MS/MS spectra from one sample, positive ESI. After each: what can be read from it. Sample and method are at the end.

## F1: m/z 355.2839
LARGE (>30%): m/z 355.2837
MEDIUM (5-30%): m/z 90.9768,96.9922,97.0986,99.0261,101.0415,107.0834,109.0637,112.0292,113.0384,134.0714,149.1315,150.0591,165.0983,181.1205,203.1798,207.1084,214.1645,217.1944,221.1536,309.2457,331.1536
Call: Ion formula probably C21H39O4+. This scan alone may not settle the call. Retention 402 s.

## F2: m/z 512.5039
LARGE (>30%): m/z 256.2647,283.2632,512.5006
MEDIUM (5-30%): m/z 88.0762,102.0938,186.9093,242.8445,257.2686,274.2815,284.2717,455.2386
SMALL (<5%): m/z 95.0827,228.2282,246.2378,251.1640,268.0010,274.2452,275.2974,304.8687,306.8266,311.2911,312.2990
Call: Ion formula C32H66NO3+; adduct and structure open. This scan alone may not settle the call. Retention 404 s.
Peak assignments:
- 88.0762: C4H10NO+
- 256.2647: C16H34NO+
- 283.2632: C18H35O2+
- 512.5006: precursor

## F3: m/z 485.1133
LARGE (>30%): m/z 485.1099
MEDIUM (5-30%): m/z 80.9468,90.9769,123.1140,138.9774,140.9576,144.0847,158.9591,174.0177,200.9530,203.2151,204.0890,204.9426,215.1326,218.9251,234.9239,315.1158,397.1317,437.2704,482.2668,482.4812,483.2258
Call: Ion formula probably C23H21F3N2NaO3S+. Another ion of the same compound would help confirm this. Retention 409 s.

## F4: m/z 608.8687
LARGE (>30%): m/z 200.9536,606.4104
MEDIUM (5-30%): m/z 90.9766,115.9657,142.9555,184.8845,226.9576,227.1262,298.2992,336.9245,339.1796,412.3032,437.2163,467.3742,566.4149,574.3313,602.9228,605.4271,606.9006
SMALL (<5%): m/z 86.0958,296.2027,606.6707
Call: Likely inorganic or metal-containing ion. This scan alone may not settle the call. Retention 404 s.

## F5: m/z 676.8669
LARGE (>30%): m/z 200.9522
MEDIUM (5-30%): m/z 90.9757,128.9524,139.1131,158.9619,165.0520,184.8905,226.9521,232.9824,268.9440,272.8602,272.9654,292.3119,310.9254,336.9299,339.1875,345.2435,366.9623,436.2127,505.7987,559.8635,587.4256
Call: Likely inorganic or metal-containing ion. This scan alone may not settle the call. Retention 406 s.

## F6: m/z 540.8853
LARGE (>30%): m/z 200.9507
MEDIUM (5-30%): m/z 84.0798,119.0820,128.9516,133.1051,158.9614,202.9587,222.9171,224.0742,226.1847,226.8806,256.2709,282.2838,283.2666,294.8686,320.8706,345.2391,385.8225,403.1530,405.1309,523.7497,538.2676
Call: Fragments with one fitting formula: 84.0798 C5H10N+. Retention 405 s.

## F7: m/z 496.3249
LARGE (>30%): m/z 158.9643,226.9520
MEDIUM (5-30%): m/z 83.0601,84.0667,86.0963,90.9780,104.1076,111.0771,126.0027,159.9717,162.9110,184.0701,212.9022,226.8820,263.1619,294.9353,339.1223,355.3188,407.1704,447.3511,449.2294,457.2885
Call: Ion formula probably C27H46NO7+. This spectrum alone may not be enough to confirm it. Much of the strong signal is not assigned to this ion. Retention 407 s.

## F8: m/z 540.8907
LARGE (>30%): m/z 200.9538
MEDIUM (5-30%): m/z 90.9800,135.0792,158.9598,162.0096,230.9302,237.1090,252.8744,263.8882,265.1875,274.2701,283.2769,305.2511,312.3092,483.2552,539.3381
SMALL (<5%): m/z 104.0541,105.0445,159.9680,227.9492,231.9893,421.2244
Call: Likely inorganic or metal-containing ion. This scan alone may not settle the call. Retention 406 s.

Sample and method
Organism or sample type: Mobiluncus mulieris
MS platform: maXis
Sample: material: bacterial culture; strain: Mobiluncus mulieris UPII 28_I; time: 72 h anaerobic incubation; medium: fecal culture medium with bile salts; method: polar C18 reverse phase, positive ESI, maXis Q-ToF; extract: methanol
Project: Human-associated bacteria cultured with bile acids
